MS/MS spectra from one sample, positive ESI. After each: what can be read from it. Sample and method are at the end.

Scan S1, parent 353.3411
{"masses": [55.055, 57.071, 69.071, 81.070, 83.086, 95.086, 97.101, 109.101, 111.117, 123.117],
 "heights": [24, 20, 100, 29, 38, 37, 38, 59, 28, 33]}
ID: C23H45O2+; most likely C23H44O2 as [M+H]+. No structure assigned. Confidence 0.87. Observed at 378 s.
Peak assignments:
m/z 123.117 C9H15+
m/z 111.117 C8H15+
m/z 109.101 C8H13+
m/z 97.101 C7H13+
m/z 95.086 C7H11+
m/z 83.086 C6H11+
m/z 81.070 C6H9+
m/z 69.071 C5H9+
m/z 57.071 C4H9+
m/z 55.055 C4H7+

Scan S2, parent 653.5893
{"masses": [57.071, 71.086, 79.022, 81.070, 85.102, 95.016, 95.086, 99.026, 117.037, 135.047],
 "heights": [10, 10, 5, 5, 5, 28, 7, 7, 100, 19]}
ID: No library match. Formula candidates: C41H81O3S+ 0.18. By mass alone: 95.086 C7H11+, 85.102 C6H13+, 71.086 C5H11+. Observed at 379 s.

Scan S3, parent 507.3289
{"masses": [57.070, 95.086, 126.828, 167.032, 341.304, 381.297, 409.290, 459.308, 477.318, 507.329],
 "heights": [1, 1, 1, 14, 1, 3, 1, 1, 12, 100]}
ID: C27H48NaO7+; most likely C27H48O7 as [M+Na]+. No structure assigned. Observed at 379 s.

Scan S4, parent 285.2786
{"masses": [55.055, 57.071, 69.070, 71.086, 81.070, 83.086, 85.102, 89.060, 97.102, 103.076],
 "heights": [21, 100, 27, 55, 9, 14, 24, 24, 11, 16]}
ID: [M+H]+ of C18H36O2; a weak lead is stearic acid, CCCCCCCCCCCCCCCCCC(=O)O or something close to it. Likely class: Fatty Acyls. Confidence 0.52. Observed at 380 s.
Ranked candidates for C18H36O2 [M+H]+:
0.52 stearic acid, CCCCCCCCCCCCCCCCCC(=O)O
0.06 ethyl hexadecanoate, CCCCCCCCCCCCCCCC(=O)OCC
0.42 other
Peak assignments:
m/z 103.076 C5H11O2+ loss of C13H26
m/z 97.102 C7H13+ loss of C11H24O2
m/z 85.102 C6H13+
m/z 83.086 C6H11+
m/z 81.070 C6H9+
m/z 71.086 C5H11+
m/z 69.070 C5H9+
m/z 57.071 C4H9+
m/z 55.055 C4H7+

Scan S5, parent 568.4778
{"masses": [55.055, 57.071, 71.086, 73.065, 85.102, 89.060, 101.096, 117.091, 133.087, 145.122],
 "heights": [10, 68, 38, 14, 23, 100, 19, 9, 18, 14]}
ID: [M+NH4]+ of C30H62O8; a weak lead is CCCCCCCCCCCCOCCOCCOCCOCCOCCOCCOCCOCCCC or something close to it. Likely class: Organooxygen compounds. Confidence 0.60. Observed at 381 s.
Ranked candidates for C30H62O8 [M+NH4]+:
0.60 CCCCCCCCCCCCOCCOCCOCCOCCOCCOCCOCCOCCCC
0.40 other
Peak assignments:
m/z 145.122 C8H17O2+
m/z 117.091 C6H13O2+
m/z 101.096 C6H13O+
m/z 85.102 C6H13+
m/z 73.065 C4H9O+
m/z 71.086 C5H11+
m/z 57.071 C4H9+
m/z 55.055 C4H7+

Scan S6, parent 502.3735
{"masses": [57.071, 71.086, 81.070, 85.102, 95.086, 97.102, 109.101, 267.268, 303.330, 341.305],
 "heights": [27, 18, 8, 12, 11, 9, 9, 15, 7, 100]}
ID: C27H52NO7+; most likely C27H48O7 as [M+NH4]+. No structure assigned. Confidence 0.74. Observed at 384 s.
Peak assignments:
m/z 341.305 C21H41O3+ loss of C6H11NO4
m/z 267.268 C18H35O+
m/z 109.101 C8H13+
m/z 97.102 C7H13+
m/z 95.086 C7H11+
m/z 85.102 C6H13+
m/z 81.070 C6H9+
m/z 71.086 C5H11+
m/z 57.071 C4H9+

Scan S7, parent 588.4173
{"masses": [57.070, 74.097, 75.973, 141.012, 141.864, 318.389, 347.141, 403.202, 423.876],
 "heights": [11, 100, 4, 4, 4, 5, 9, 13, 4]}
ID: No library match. No formula scored well. By mass alone: 74.097 C4H12N+, 57.070 C4H9+. Observed at 385 s.

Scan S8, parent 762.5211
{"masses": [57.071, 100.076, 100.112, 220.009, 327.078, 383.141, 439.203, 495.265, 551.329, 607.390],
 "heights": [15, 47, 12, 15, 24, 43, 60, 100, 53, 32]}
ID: Ion formula probably C40H75NO10P+. The selected precursor is its M+2 isotope peak. Observed at 387 s.

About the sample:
Listed for the study as a whole: Botrytis cinerea, Bacillus subtilis
Instrument: Q Exactive HF
Preparation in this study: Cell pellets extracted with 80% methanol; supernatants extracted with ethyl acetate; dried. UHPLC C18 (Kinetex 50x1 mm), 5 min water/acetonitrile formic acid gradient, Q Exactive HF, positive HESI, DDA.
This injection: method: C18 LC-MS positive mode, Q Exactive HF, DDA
Project: Botrytis-Bacillus - Interaction
